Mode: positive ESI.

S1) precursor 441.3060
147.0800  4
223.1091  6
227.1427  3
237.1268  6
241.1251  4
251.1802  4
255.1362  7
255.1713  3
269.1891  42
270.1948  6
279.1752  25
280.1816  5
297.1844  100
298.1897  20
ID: Tentative formulas, best first: C22H41N4O5+ (91% of fragment height). Retention 7.6 min.

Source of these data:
Source given for the study: eudicotyledons
Mass spectrometer: Maxis II q-TOF
Preparation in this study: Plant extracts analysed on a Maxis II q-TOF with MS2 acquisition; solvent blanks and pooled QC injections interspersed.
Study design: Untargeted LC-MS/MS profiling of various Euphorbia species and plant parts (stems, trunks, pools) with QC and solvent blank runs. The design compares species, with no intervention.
Material: stem
Dataset: Various plant parts
Repository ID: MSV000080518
